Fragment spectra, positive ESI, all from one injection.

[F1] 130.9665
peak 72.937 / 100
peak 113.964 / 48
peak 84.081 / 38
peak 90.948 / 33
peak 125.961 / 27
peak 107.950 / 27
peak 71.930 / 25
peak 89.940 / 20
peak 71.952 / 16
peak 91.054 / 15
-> Likely inorganic or metal-containing ion. Estimated probability 0.80. tR 2.6 min.

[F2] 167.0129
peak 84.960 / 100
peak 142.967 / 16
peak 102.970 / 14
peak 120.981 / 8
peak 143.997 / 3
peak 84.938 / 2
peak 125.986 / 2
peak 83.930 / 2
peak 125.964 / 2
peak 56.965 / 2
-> Likely calcium adduct ion: CaC5H7N2O2+. Estimated probability 0.86. tR 2.2 min.

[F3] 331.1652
peak 254.117 / 100 = C16H16NO2+ (C2H7NO2 lost)
peak 239.117 / 26 = C15H15N2O+ (C3H8O3 lost)
peak 331.165 / 18 = C18H23N2O4+ precursor
peak 296.126 / 15
peak 282.111 / 15
peak 224.107 / 13 = C15H14NO+
peak 299.138 / 11 = C17H19N2O3+ (CH4O lost)
peak 255.121 / 10
peak 281.129 / 7 = C17H17N2O2+ (CH6O2 lost)
peak 239.095 / 3
-> C18H23N2O4+; most likely C18H22N2O4 as [M+H]+. No structure assigned. Estimated probability 0.81. tR 2.4 min.

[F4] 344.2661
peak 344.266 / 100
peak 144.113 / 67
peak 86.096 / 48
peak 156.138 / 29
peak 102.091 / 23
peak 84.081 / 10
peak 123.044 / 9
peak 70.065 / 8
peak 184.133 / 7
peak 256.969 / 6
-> Low-mass fragments fit 156.138 C9H18NO+, 144.113 C6H14N3O+, 123.044 C7H7O2+, 102.091 C5H12NO+, 86.096 C5H12N+, 84.081 C5H10N+, 70.065 C4H8N+. tR 2.5 min.

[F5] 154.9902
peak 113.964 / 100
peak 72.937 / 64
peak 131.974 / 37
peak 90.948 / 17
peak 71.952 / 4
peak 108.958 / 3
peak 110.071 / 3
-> Likely inorganic or metal-containing ion. Estimated probability 0.80. tR 2.4 min.

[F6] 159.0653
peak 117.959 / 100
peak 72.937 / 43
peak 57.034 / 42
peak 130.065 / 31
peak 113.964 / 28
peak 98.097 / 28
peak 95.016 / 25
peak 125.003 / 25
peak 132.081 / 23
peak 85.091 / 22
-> Ion formula probably C7H11O4+. A better scan would help confirm this. tR 2.3 min.

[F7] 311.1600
peak 311.158 / 100 = C15H23N2O5+ precursor
peak 211.108 / 29 = C10H15N2O3+
peak 101.060 / 14 = C5H9O2+
peak 149.071 / 7 = C8H9N2O+
peak 111.055 / 6 = C5H7N2O+
peak 83.049 / 3 = C5H7O+
peak 251.068 / 3
peak 55.055 / 3 = C4H7+
peak 265.180 / 2
peak 193.098 / 2 = C10H13N2O2+
-> Ion formula probably C15H23N2O5+. A better scan would help confirm this. Estimated probability 0.70. tR 2.3 min.

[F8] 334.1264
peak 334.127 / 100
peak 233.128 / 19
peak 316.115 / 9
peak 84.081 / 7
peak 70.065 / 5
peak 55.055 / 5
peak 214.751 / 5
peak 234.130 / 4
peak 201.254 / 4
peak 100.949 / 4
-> Ion formula probably C15H21NNaO6+. A better scan would help confirm this. tR 2.6 min.

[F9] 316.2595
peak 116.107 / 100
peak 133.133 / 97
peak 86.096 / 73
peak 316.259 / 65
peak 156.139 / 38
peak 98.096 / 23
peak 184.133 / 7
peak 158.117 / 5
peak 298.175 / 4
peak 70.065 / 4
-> Formula candidates: C16H34N3O3+ (score 0.61, explains 82%). If right, neutral C16H33N3O3, [M+H]+. If C16H34N3O3+: peaks explained: 184.133 C10H18NO2+, 158.117 C8H16NO2+, 156.139 C9H18NO+, 133.133 C6H17N2O+, 116.107 C6H14NO+, 98.096 C6H12N+, 86.096 C5H12N+. tR 2.3 min.

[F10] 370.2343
peak 370.234 / 100 = C18H32N3O5+ precursor
peak 110.071 / 50 = C5H8N3+
peak 156.077 / 25 = C6H10N3O2+
peak 324.228 / 20 = C17H30N3O3+ (CH2O2 lost)
peak 95.060 / 8 = C5H7N2+
peak 112.087 / 3 = C5H10N3+
peak 86.096 / 2 = C5H12N+
peak 111.075 / 2
peak 85.103 / 1
-> Ion formula probably C18H32N3O5+. Likely class: Carboxylic acids and derivatives. Estimated probability 0.84. tR 2.6 min.

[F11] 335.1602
peak 335.160 / 100 = C17H23N2O5+ precursor
peak 235.108 / 38 = C12H15N2O3+
peak 101.060 / 4 = C5H9O2+
peak 55.055 / 3 = C4H7+
peak 309.715 / 3
peak 135.150 / 2
peak 76.964 / 2
-> C17H23N2O5+; most likely C17H22N2O5 as [M+H]+. No structure assigned. A better scan would help confirm this. Estimated probability 0.76. tR 2.4 min.

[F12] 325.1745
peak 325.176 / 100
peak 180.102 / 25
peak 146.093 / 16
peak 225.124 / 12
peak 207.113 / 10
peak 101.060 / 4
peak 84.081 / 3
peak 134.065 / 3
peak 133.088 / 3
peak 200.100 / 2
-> Low-mass fragments fit 146.093 C5H12N3O2+, 101.060 C5H9O2+, 84.081 C5H10N+. tR 2.5 min.

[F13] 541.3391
peak 191.070 / 100 = C11H11O3+
peak 112.112 / 39 = C7H14N+
peak 541.336 / 37 = C30H45N4O5+ precursor
peak 129.139 / 29 = C7H17N2+
peak 248.129 / 20 = C14H18NO3+
peak 377.255 / 6 = C20H33N4O3+
peak 151.075 / 6 = C9H11O2+
peak 98.097 / 5 = C6H12N+
peak 84.081 / 4 = C5H10N+
peak 362.247 / 4 = C25H32NO+
-> C30H45N4O5+; most likely C30H44N4O5 as [M+H]+. No structure assigned. Estimated probability 0.90. tR 2.6 min.

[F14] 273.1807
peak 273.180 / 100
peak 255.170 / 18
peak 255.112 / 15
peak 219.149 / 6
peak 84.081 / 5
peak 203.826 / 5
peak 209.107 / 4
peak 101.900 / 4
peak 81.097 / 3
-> Ion formula probably C13H25N2O4+. A better scan would help confirm this. tR 2.4 min.

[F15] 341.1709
peak 341.170 / 100 = C16H25N2O6+ precursor
peak 205.097 / 11 = C11H13N2O2+
peak 241.119 / 11 = C11H17N2O4+
peak 70.066 / 11 = C4H8N+
peak 323.160 / 8 = C16H23N2O5+ (H2O lost)
peak 126.055 / 7 = C6H8NO2+
peak 297.140 / 6
peak 55.055 / 5 = C4H7+
-> Ion formula probably C16H25N2O6+. Estimated probability 0.71. tR 2.2 min.

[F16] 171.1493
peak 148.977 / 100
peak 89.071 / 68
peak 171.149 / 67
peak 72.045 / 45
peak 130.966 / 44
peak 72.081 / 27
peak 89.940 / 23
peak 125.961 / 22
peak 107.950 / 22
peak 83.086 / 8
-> Ion formula probably C9H19N2O+. tR 2.3 min.

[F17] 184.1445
peak 184.144 / 100 = C9H18N3O+ precursor
peak 114.128 / 66 = C7H16N+ (C2H2N2O lost)
peak 100.112 / 17 = C6H14N+ (C3H4N2O lost)
peak 84.960 / 16
peak 156.150 / 11 = C8H18N3+ (CO lost)
peak 124.076 / 4 = C7H10NO+ (C2H8N2 lost)
peak 102.970 / 4
peak 166.086 / 3
peak 115.131 / 3
peak 83.086 / 3 = C6H11+
-> C9H18N3O+; most likely C9H17N3O as [M+H]+. No structure assigned. Likely class: Carboxylic acids and derivatives. Estimated probability 0.86. tR 2.5 min.
Possible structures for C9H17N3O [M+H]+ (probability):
- CCCCCC1C(=O)N=C(N)N1C (in silico) (0.16)
- not listed (0.84)

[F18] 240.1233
peak 240.123 / 100 = C12H18NO4+ precursor
peak 194.117 / 67 = C11H16NO2+ (CH2O2 lost)
peak 126.055 / 12 = C6H8NO2+
peak 214.816 / 7
peak 107.033 / 6 = C3H7O4+
-> Ion formula probably C12H18NO4+. Likely class: Carboxylic acids and derivatives. Estimated probability 0.60. tR 2.4 min.
Possible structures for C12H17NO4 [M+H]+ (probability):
- CCC(C(=O)O)N1C(=O)C2CCCCC2C1=O (0.35)
- not listed (0.65)

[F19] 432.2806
peak 89.060 / 100 = C4H9O2+ (piece *CCOCCO)
peak 133.086 / 65 = C6H13O3+ (piece *CCOCCOCCO)
peak 415.255 / 10 = C18H39O10+ (NH3 lost)
peak 86.096 / 10
peak 72.081 / 6
peak 70.065 / 6
peak 96.881 / 5
peak 56.983 / 4
peak 87.092 / 4
peak 128.093 / 4
-> Likely Nonaethylene glycol, OCCOCCOCCOCCOCCOCCOCCOCCOCCO (C18H38O10, [M+NH4]+). Likely class: Organooxygen compounds. Estimated probability 0.84. tR 2.6 min.
Possible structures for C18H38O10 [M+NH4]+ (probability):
- Nonaethylene glycol, OCCOCCOCCOCCOCCOCCOCCOCCOCCO (0.84)
- not listed (0.16)

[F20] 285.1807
peak 285.180 / 100 = C14H25N2O4+ precursor
peak 101.059 / 13 = C5H9O2+
peak 186.091 / 10 = C12H12NO+ (C2H13NO3 lost)
peak 168.102 / 7 = C9H14NO2+
peak 55.055 / 3 = C4H7+
peak 108.080 / 3 = C7H10N+
peak 255.108 / 3
peak 150.091 / 2 = C9H12NO+
peak 268.748 / 2
peak 130.159 / 2 = C8H20N+
-> C14H25N2O4+; most likely C14H24N2O4 as [M+H]+. No structure assigned. A better scan would help confirm this. Estimated probability 0.76. tR 2.3 min.

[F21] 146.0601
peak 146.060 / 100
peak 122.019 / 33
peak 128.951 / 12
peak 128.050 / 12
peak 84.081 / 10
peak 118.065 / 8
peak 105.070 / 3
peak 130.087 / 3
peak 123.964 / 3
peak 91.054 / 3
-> The ion is C9H8NO+. tR 2.3 min.

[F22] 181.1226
peak 121.101 / 100 = C9H13+ (C2H4O2 lost)
peak 107.086 / 16 = C8H11+ (C3H6O2 lost)
peak 135.117 / 15 = C10H15+ (CH2O2 lost)
peak 116.972 / 14
peak 135.080 / 14 = C9H11O+ (C2H6O lost)
peak 56.965 / 13
peak 93.070 / 7 = C7H9+ (C4H8O2 lost)
peak 136.075 / 5
peak 163.112 / 4 = C11H15O+ (H2O lost)
peak 181.122 / 4 = C11H17O2+ precursor
-> C11H17O2+; most likely C11H16O2 as [M+H]+. No structure assigned. Estimated probability 0.81. tR 2.5 min.
Possible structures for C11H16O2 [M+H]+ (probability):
- Dihydroactinidiolide, CC1(C)CCCC2(C)OC(=O)C=C12 (0.29)
- 5,6,7a-trimethyl-3,3a,4,7-tetrahydro-1-benzofuran-2-one, CC1=C(C)CC2(C)OC(=O)CC2C1 (0.08)
- O=C1CC2CCCC3CCCC32O1 (0.05)
- 6,6,8-trimethyl-2-oxabicyclo[3.3.1]non-7-en-3-one, CC1=CC(C)(C)C2CC(=O)OC1C2 (0.04)
- 7-oxatricyclo[4.3.3.01,6]dodecan-8-one, O=C1CC23CCCCC2(CCC3)O1 (0.03)
- not listed (0.51)

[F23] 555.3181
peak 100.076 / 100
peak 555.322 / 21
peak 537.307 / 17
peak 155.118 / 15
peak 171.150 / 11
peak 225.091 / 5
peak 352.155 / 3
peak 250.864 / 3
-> Neutral losses: H2O to 537.307. Low-mass fragments fit 171.150 C9H19N2O+, 155.118 C8H15N2O+, 100.076 C5H10NO+. Formula candidates: C30H43N4O6+ (score 0.21, explains 94%). tR 2.5 min.

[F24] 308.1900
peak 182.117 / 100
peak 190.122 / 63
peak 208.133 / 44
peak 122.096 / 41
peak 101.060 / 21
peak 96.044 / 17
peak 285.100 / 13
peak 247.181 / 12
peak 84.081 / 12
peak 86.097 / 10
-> Low-mass fragments fit 122.096 C8H12N+, 101.060 C5H9O2+, 96.044 C5H6NO+, 86.097 C5H12N+, 84.081 C5H10N+. tR 2.6 min.

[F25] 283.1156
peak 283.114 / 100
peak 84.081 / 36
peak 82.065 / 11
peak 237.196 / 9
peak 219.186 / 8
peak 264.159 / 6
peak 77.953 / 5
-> Low-mass fragments fit 84.081 C5H10N+, 82.065 C5H8N+. tR 2.6 min.

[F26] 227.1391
peak 157.061 / 100 = C6H9N2O3+ (C5H10 lost)
peak 86.096 / 22 = C5H12N+
peak 126.055 / 16 = C6H8NO2+
peak 97.029 / 9 = C5H5O2+
peak 86.060 / 6 = C4H8NO+
peak 84.081 / 5 = C5H10N+
peak 114.055 / 5 = C5H8NO2+
peak 101.060 / 5 = C5H9O2+
peak 55.055 / 5 = C4H7+
peak 57.085 / 3
-> Tentatively pentobarbital, CCCC(C)C1(CC)C(=O)NC(=O)NC1=O (C11H18N2O3, [M+H]+). Estimated probability 0.61. tR 2.4 min.
Possible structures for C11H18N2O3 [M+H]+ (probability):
- pentobarbital, CCCC(C)C1(CC)C(=O)NC(=O)NC1=O (0.61)
- Amobarbital, CCC1(CCC(C)C)C(=O)N=C(O)NC1=O (0.14)
- 5-ethyl-5-pentan-3-yl-1,3-diazinane-2,4,6-trione, CCC(CC)C1(CC)C(=O)NC(=O)NC1=O (0.08)
- not listed (0.17)

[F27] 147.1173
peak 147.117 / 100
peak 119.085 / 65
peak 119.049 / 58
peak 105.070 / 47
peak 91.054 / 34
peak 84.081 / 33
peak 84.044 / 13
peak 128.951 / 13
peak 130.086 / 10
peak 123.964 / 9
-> Neutral losses: C2H4 to 119.085, C3H6 to 105.070, C4H8 to 91.054. Low-mass fragments fit 119.085 C9H11+, 105.070 C8H9+, 91.054 C7H7+. tR 2.6 min.

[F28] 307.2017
peak 182.118 / 100 = C10H16NO2+
peak 122.097 / 40 = C8H12N+
peak 164.107 / 16 = C10H14NO+
peak 247.180 / 9 = C15H23N2O+ (C2H4O2 lost)
peak 307.203 / 8 = C17H27N2O3+ precursor
peak 126.091 / 7 = C7H12NO+
peak 136.048 / 5
peak 70.065 / 5 = C4H8N+
-> Ion formula probably C17H27N2O3+. Estimated probability 0.51. tR 2.5 min.

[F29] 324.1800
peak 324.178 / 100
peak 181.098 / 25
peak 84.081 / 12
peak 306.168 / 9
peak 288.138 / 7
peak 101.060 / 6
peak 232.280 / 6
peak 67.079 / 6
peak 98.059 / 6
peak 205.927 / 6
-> Low-mass fragments fit 101.060 C5H9O2+, 84.081 C5H10N+. tR 2.6 min.

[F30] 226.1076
peak 226.108 / 100 = C11H16NO4+ precursor
peak 126.055 / 76 = C6H8NO2+
peak 157.061 / 46
peak 101.060 / 30 = C5H9O2+
peak 55.055 / 27 = C4H7+
peak 163.112 / 11
peak 84.081 / 8 = C5H10N+
peak 83.049 / 6 = C5H7O+
peak 125.060 / 6 = C7H9O2+
peak 79.054 / 5 = C6H7+
-> Ion formula probably C11H16NO4+. Estimated probability 0.63. tR 2.4 min.
Possible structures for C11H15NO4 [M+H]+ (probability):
- 5-(3-hydroxy-2-methyl-4-oxo-1-pyridinyl)pentanoic acid, Cc1c(O)c(=O)ccn1CCCCC(=O)O (0.35)
- not listed (0.65)

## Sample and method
Species: Rattus
MS platform: Q Exactive
Preparation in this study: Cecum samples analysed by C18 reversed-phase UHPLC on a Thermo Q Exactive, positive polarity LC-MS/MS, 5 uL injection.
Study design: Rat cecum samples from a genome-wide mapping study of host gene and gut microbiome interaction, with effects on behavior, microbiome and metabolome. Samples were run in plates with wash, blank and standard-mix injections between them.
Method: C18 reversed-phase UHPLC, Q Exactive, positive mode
Material: cecum
Data set: SEED - Rat Cecum
Keywords: SEED, CMI, rat, cecum
